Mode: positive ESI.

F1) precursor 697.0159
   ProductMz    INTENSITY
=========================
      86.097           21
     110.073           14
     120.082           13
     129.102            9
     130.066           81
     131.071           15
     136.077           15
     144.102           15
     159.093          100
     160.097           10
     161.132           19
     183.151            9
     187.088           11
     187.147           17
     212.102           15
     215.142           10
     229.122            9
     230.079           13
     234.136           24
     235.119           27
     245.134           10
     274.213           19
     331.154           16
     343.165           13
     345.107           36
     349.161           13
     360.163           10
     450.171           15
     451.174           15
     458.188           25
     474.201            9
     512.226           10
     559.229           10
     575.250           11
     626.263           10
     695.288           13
Fragments with one fitting formula: 130.066 C9H8N+, 120.082 C8H10N+, 86.097 C5H12N+. Often a marker: 130.066 (indole methylene), 86.097 (leucine or isoleucine immonium); isomers are possible. RT 4.3 min.

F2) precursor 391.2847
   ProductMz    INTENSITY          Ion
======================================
     105.070           16      C8H9+
     107.087           19     C8H11+
     119.087           21     C9H11+
     121.102           13     C9H13+
     131.086           13    C10H11+
     133.102           23    C10H13+
     145.102           70    C11H13+
     147.118           96    C11H15+
     148.120           11
     149.133           15    C11H17+
     157.101           12    C12H13+
     159.118           32    C12H15+
     161.134           26    C12H17+
     173.133           12    C13H17+
     185.133           19    C14H17+
     187.150           14    C14H19+
     197.133           13 C15H17+ (C9H22O4 lost)
     199.150           40 C15H19+ (C9H20O4 lost)
     201.165           21 C15H21+ (C9H18O4 lost)
     211.151           18 C16H19+ (C8H20O4 lost)
     213.164           48 C16H21+ (C8H18O4 lost)
     214.169           11
     215.181           23 C16H23+ (C8H16O4 lost)
     225.166           11
     227.144           14
     243.141           12
     307.244           24 C23H31+ (CH8O4 lost)
     309.259           55 C23H33+ (CH6O4 lost)
     310.262           14
     325.254          100 C23H33O+ (CH6O3 lost)
     326.260           20
     327.265           11
     335.241           19
     353.247           33
     355.263           26 C24H35O2+ (2 H2O lost)
     371.259           27
Tentatively 12-Ketolithocholic acid, CC(CCC(=O)O)C1CCC2C3CCC4CC(O)CCC4(C)C3CC(=O)C12C (C24H38O4, [M+H]+). Class: Steroids and steroid derivatives. Confidence 0.52. RT 6.0 min.
Structure candidates for C24H38O4 [M+H]+, most likely first: 12-Ketolithocholic acid, CC(CCC(=O)O)C1CCC2C3CCC4CC(O)CCC4(C)C3CC(=O)C12C 52%; 7beta-Hydroxy-12-oxo-5beta-cholan-24-oic Acid, CC(CCC(=O)O)C1CCC2C3C(O)CC4CCCCC4(C)C3CC(=O)C12C 4%; none of these 44%

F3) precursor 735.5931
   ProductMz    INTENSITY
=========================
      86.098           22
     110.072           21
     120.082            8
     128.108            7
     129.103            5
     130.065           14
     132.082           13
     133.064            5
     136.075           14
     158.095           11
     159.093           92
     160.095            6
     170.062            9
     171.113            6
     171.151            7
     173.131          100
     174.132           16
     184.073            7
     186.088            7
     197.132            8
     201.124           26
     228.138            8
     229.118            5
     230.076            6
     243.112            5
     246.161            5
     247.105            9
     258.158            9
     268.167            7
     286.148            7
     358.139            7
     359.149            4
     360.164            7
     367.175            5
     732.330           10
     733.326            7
Formula candidates: C43H79N2O7+, score 0.24. Fragments with one fitting formula: 171.151 C9H19N2O+, 132.082 C9H10N+, 120.082 C8H10N+, 86.098 C5H12N+. RT 4.0 min.

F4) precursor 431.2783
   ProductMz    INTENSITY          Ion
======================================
      81.068            4
     109.103            5     C8H13+
     121.103            4     C9H13+
     145.103           10    C11H13+
     147.118            5    C11H15+
     157.103            4    C12H13+
     159.118            8    C12H15+
     209.131            5
     213.165            4    C16H21+
     353.246            6 C22H34NaO2+ (C2H6O3 lost)
     355.270            5
     429.230            6
     429.265           12
     431.279          100 C24H40NaO5+ precursor
Ion formula probably C24H40NaO5+. Confidence 0.76. RT 5.2 min.

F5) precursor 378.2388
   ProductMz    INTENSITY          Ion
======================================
      70.066           13     C4H8N+
      72.081            4
      84.042            4
      86.096           33    C5H12N+
     103.055            5      C8H7+
     104.054            5
     105.072            4
     110.071            4
     120.082          100    C8H10N+
     121.086            8
     130.067            6     C9H8N+
     132.104            5
     136.078            5   C8H10NO+
     140.079            4
     147.115            7
     149.079            3
     172.118            8
     173.122            4
     176.110            4
     183.152            3
     185.166            8 C10H21N2O+ (C10H11NO3 lost)
     187.150            3
     217.136           19 C13H17N2O+ (C7H15NO3 lost)
     218.142            3
     219.151            5 C13H19N2O+ (C7H13NO3 lost)
     229.162            3
     233.163            9
     245.132            5 C19H17+ (CH15N3O4 lost)
     245.186            3
     246.094            4
     263.145            5 C19H19O+ (CH13N3O3 lost)
     279.173            7 C15H23N2O3+ (C5H9NO lost)
     297.118            3
     313.160            4
     319.169            4 C17H23N2O4+ (C3H9N lost)
     376.239            3
[M+H]+ of C20H31N3O4; a weak lead is Phe-Leu-Val, CC(C)CC(NC(=O)C(N)Cc1ccccc1)C(=O)NC(C(=O)O)C(C)C or something close to it. Confidence 0.52. RT 3.7 min.

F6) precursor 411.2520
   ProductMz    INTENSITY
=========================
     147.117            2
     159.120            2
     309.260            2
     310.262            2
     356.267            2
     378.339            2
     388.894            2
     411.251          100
Ion formula probably C24H36NaO4+. A better scan would help confirm this. RT 6.0 min.

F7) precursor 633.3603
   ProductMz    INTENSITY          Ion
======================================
      70.065           11     C4H8N+
      72.083            6
      86.097           18    C5H12N+
     110.071           11    C5H8N3+
     136.077           26   C8H10NO+
     166.089            9  C9H12NO2+
     169.135           82  C9H17N2O+
     170.136            8
     193.096           25
     197.130          100 C10H17N2O2+
     198.132           15
     199.146            5 C10H19N2O2+
     199.181            6 C11H23N2O+
     215.141            6 C10H19N2O3+
     217.156           34 C10H21N2O3+
     221.094           14 C11H13N2O3+
     227.173            9
     229.156            6 C11H21N2O3+
     262.121            5 C13H16N3O3+
     268.204            8 C14H26N3O2+
     296.199           43 C15H26N3O3+
     297.195            5
     311.139           12
     314.210            7 C15H28N3O4+
     318.146           55 C16H20N3O4+
     319.150           11
     353.219            6
     389.217           12
     413.277           61
     414.280           13
     417.217           28 C21H29N4O5+
     452.219           23 C20H30N5O7+ (C11H19NO lost)
     478.198            5 C21H28N5O8+ (C10H21N lost)
     488.292           15
     516.282           14 C26H38N5O6+ (C5H11NO2 lost)
     619.273            6
Ion formula probably C31H49N6O8+. Confidence 0.59. RT 3.7 min.
Structure candidates for C31H48N6O8 [M+H]+, most likely first: CC(C)C(NC(=O)C(NC(=O)C(NC(=O)C1CCCN1C(=O)C(Cc1ccc(O)cc1)NC(=O)CN)C(C)C)C(C)C)C(=O)O (in silico) 21%; none of these 79%

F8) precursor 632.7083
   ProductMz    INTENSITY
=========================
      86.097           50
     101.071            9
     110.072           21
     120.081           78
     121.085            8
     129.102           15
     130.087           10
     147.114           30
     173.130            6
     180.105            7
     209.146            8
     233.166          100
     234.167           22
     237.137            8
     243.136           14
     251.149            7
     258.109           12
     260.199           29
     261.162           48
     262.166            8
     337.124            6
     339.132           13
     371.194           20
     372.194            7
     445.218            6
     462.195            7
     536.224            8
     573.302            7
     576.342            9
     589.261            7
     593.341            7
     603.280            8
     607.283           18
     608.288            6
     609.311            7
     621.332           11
Fragments with one fitting formula: 101.071 C4H9N2O+, 86.097 C5H12N+. Often a marker: 86.097 (leucine or isoleucine immonium); isomers are possible. RT 4.5 min.

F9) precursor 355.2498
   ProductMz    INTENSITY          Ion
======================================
      95.086            6     C7H11+
     105.070            6      C8H9+
     107.086            7     C8H11+
     119.086           13     C9H11+
     121.104            5
     133.104            8
     135.121            9
     145.101           14    C11H13+
     147.116           13
     149.134            6    C11H17+
     157.103            6 C12H13+ (C8H22O5 lost)
     159.118            7 C12H15+ (C8H20O5 lost)
     161.135            7 C12H17+ (C8H18O5 lost)
     173.134            9 C13H17+ (C7H18O5 lost)
     183.119            6 C14H15+ (C6H20O5 lost)
     185.139            5
     187.148            6 C14H19+ (C6H16O5 lost)
     199.151            9
     213.164           13
     214.169            6
     227.180            7 C17H23+ (C3H12O5 lost)
     241.199            4
     245.156            4
     247.170            5
     261.185            6 C17H25O2+ (C3H10O3 lost)
     337.257            6
     355.249          100 C20H35O5+ precursor
Ion formula probably C20H35O5+. A better scan would help confirm this. Confidence 0.79. RT 4.9 min.

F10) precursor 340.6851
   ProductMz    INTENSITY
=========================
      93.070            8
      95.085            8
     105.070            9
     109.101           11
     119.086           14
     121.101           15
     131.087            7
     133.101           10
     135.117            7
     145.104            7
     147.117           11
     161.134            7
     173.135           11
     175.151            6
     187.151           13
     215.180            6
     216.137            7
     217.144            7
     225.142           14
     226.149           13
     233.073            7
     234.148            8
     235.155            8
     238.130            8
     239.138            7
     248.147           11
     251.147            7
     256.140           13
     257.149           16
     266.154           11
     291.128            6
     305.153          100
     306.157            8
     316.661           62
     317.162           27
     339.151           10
Fragments with one fitting formula: 131.087 C10H11+. RT 5.5 min.

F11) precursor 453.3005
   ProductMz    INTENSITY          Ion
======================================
      93.071           17      C7H9+
      95.086          100     C7H11+
     105.071           23      C8H9+
     107.086           36     C8H11+
     109.103           50     C8H13+
     111.082           37    C7H11O+
     119.085           43     C9H11+
     121.101           38     C9H13+
     123.082           48    C8H11O+
     123.118           26     C9H15+
     133.102           44    C10H13+
     135.119           62    C10H15+
     139.112           20    C9H15O+
     145.101           33    C11H13+
     147.118           59    C11H15+
     149.135           48    C11H17+
     159.118           36    C12H15+
     161.134           58    C12H17+
     163.150           34    C12H19+
     173.134           39    C13H17+
     175.149           44    C13H19+
     177.165           24    C13H21+
     187.148           23
     189.165           38    C14H21+
     191.182           16    C14H23+
     199.147           16
     201.164           47    C15H21+
     203.181           16    C15H23+
     215.182           30    C16H23+
     219.176           42   C15H23O+
     227.181           30    C17H23+
     231.177           25   C16H23O+
     245.192           37   C17H25O+
     263.202           25 C17H27O2+ (C12H14O2 lost)
     421.352           22
     439.358           17
Ion formula probably C29H41O4+. Confidence 0.69. RT 6.5 min.

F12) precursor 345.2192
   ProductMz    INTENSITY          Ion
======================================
      98.976            4
     145.103            5    C11H13+
     146.062           38 C9H8NO+ (C11H21NO2 lost)
     147.056           15 C8H7N2O+ (C12H22O2 lost)
     158.060            5 C10H8NO+ (C10H21NO2 lost)
     161.072           11 C9H9N2O+ (C11H20O2 lost)
     162.052            6
     170.064            5
     172.041            8 C10H6NO2+ (C10H23NO lost)
     173.136            5
     184.078           25 C12H10NO+ (C8H19NO2 lost)
     185.076            8
     186.084            5
     187.089            9 C11H11N2O+ (C9H18O2 lost)
     190.050            5 C10H8NO3+ (C10H21N lost)
     198.056            4
     201.069           10 C11H9N2O2+ (C9H20O lost)
     201.102            6 C12H13N2O+ (C8H16O2 lost)
     205.062            7 C10H9N2O3+ (C10H20 lost)
     206.070           19
     207.079            5 C10H11N2O3+ (C10H18 lost)
     216.069            8
     219.077           18 C11H11N2O3+ (C9H18 lost)
     284.206           38
     285.199          100 C18H25N2O+ (C2H4O2 lost)
     286.198           15
     345.219           39 C20H29N2O3+ precursor
C20H29N2O3+; most likely C20H28N2O3 as [M+H]+. No structure assigned. Confidence 0.84. RT 5.6 min.

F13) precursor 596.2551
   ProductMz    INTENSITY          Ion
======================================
     126.023           19  C2H8NO3S+
     159.119            4    C12H15+
     199.150            4
     208.065           11 C7H14NO4S+
     209.134            5    C16H17+
     213.167            5
     227.145           12   C16H19O+
     227.181            7    C17H23+
     228.148            4
     319.243           16    C24H31+
     320.247            5
     335.239            4   C24H31O+
     337.254           46   C24H33O+
     338.258           12
     460.253            3
     462.268          100
     463.273           34
     464.269            8
     478.261            5
     480.278            7
[M+H]+ of C26H45NO10S2; a weak lead is 3-Sulfocholyltaurine, CC(CCC(=O)NCCS(=O)(=O)O)C1CCC2C3C(O)CC4CC(OS(=O)(=O)O)CCC4(C)C3CC(O)C12C or something close to it. Class: Steroids and steroid derivatives. Confidence 0.52. RT 5.3 min.
Structure candidates for C26H45NO10S2 [M+H]+, most likely first: 3-Sulfocholyltaurine, CC(CCC(=O)NCCS(=O)(=O)O)C1CCC2C3C(O)CC4CC(OS(=O)(=O)O)CCC4(C)C3CC(O)C12C 40%; CC(CCC(=O)NCCS(=O)(=O)O)C1CCC2C3C(OS(=O)(=O)O)CC4CC(O)CCC4(C)C3CC(O)C12C 13%; CC(CCC(=O)NCCS(=O)(=O)O)C1CCC2C3C(OS(=O)(=O)O)C(O)C4CC(O)CCC4(C)C3CCC12C 6%; none of these 41%

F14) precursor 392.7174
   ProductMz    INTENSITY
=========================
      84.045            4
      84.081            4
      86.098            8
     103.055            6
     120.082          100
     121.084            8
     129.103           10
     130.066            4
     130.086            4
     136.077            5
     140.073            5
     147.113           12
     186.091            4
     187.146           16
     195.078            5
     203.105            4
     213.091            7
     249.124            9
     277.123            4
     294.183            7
Fragments with one fitting formula: 147.113 C6H15N2O2+, 120.082 C8H10N+, 103.055 C8H7+, 86.098 C5H12N+. Often a marker: 120.082 (phenylalanine immonium); isomers are possible. RT 3.7 min.

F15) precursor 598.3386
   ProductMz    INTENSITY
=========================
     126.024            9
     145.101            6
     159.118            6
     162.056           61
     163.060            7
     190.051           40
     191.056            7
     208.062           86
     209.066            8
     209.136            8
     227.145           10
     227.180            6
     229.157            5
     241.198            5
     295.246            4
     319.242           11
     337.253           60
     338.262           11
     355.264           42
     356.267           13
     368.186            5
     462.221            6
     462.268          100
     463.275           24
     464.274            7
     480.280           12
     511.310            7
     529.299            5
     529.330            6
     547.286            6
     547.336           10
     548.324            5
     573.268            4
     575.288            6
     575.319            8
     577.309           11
Formula candidates: C27H53NO11P+, score 0.17. Fragments with one fitting formula: 159.118 C12H15+. RT 6.1 min.

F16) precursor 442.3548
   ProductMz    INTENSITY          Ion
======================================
      85.030           63    C4H5O2+
      95.085           56     C7H11+
     107.086           42     C8H11+
     109.103           64     C8H13+
     119.087           84     C9H11+
     121.103           70     C9H13+
     133.101           42    C10H13+
     135.116           46    C10H15+
     145.102           42    C11H13+
     147.096           41
     147.117           50    C11H15+
     149.136           74
     159.118           40    C12H15+
     160.123           43
     161.133           55    C12H17+
     163.150           41    C12H19+
     173.137          100
     175.150           75    C13H19+
     183.123           41
     189.165           39    C14H21+
     201.166           88    C15H21+
     203.182           55    C15H23+
     213.165           42    C16H21+
     215.182           52    C16H23+
     225.163           48
     399.370           43
     439.353           42
     442.356          100 C25H48NO5+ precursor
Ion formula probably C25H48NO5+. A better scan would help confirm this. Confidence 0.84. RT 5.8 min.

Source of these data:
Sample origin: Mus musculus
Acquired on: maXis
Preparation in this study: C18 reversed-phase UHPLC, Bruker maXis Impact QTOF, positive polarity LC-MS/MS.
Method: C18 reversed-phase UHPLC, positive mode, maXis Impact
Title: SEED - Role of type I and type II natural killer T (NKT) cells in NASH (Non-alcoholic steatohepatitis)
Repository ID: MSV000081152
